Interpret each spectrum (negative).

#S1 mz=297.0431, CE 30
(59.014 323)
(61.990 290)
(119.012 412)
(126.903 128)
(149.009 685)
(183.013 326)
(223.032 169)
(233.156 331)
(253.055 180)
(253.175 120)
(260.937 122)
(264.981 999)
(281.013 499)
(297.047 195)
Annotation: Low-mass fragments fit 59.014 C2H3O2-. The spectrum may be mixed. It comes off at 11.9 min.

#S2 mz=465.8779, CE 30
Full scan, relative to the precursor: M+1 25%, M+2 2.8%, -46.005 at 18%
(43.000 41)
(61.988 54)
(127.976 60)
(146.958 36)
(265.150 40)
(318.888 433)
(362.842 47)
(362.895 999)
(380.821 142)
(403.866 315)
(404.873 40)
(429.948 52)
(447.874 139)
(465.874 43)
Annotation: Reads as inorganic or metal-containing ion. It comes off at 10.8 min.

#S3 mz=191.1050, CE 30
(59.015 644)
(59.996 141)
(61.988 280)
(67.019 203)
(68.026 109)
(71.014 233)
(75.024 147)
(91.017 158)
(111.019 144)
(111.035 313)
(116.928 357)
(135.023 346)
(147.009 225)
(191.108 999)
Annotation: Low-mass fragments fit 71.014 C3H3O2-, 59.015 C2H3O2-. It comes off at 11.8 min.

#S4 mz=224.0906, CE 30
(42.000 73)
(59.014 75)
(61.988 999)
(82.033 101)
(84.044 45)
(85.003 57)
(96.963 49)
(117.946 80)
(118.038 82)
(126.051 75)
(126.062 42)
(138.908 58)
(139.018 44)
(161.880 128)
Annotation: Candidate ion formulas, none certain: C11H14NO4- 0.41. Low-mass fragments fit 59.014 C2H3O2-. The spectrum may be mixed. It comes off at 11.0 min.

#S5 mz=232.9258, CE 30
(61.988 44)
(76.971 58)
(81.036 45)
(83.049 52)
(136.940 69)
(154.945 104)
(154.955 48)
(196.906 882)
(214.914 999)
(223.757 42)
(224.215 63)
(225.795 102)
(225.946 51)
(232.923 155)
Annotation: Reads as inorganic or metal-containing ion. The spectrum may be mixed. It comes off at 11.2 min.

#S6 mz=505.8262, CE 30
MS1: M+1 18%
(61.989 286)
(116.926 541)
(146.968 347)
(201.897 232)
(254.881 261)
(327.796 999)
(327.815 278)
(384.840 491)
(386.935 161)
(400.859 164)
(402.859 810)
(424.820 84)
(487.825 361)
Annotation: Reads as inorganic or metal-containing ion. A better scan would help confirm this. It comes off at 11.8 min.

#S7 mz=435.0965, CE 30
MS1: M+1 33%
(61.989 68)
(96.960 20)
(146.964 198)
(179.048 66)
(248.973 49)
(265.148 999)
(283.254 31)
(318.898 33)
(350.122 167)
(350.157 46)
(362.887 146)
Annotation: Candidate ion formulas, none certain: C18H19N4O7S- 0.12. It comes off at 11.7 min.

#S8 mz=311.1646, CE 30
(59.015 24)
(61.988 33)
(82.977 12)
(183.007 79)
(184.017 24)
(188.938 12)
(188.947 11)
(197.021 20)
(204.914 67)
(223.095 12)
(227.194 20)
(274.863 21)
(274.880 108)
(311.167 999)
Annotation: Best ion formula, uncertain: C17H27O3S-. A better scan would help confirm this. It comes off at 11.6 min.

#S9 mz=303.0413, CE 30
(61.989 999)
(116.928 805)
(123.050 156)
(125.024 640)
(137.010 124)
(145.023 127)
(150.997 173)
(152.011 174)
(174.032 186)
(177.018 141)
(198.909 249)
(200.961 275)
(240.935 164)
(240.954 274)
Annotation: Unknown. The spectrum may be mixed. It comes off at 11.9 min.

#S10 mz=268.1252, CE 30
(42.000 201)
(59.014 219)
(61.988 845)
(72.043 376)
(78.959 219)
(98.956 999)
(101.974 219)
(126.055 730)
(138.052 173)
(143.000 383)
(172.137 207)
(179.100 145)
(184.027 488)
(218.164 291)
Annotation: Low-mass fragments fit 59.014 C2H3O2-. The spectrum may be mixed. It comes off at 11.2 min.

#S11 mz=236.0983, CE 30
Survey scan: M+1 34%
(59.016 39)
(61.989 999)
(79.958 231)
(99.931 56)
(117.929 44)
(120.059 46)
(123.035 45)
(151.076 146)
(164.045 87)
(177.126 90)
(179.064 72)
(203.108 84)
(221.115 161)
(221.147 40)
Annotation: Not annotated. It comes off at 11.9 min.

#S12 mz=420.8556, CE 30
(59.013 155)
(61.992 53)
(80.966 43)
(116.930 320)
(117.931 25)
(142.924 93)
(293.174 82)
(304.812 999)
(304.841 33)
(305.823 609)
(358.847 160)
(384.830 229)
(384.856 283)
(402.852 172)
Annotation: Reads as inorganic or metal-containing ion. A better scan would help confirm this. The spectrum may be mixed. It comes off at 11.8 min.

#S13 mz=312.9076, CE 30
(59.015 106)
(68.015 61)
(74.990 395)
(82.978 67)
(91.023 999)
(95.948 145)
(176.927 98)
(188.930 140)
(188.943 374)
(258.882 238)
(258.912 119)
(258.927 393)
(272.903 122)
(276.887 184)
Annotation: Losses from the precursor: 2 H2O to 276.887. Low-mass fragments fit 68.015 C3H2NO-, 59.015 C2H3O2-. It comes off at 11.2 min.

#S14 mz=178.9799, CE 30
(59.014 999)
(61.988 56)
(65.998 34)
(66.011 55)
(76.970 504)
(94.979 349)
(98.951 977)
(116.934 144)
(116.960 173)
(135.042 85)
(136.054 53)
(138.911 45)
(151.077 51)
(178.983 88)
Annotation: Reads as inorganic or metal-containing ion. The spectrum may be mixed. It comes off at 11.8 min.

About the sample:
Acquired on: ABI Sciex 6600 TripleTOF
Study design: Two symbiotic corals, the stony coral Galaxea fascicularis and the soft coral Clavularia inflata, were exposed to acute heat stress (33 °C for 72 h) or kept at 27 °C. Whole holobiont metabolomes were compared to identify lineage-specific thermal responses.
Sample metadata: run type: pooled QC; method: HILIC, negative mode; chromatography: HILIC; ACQUITY UPLC BEH Amide (100 x 2.1mm,1.7um); sample source: holobiont; material: Holobiont
Study: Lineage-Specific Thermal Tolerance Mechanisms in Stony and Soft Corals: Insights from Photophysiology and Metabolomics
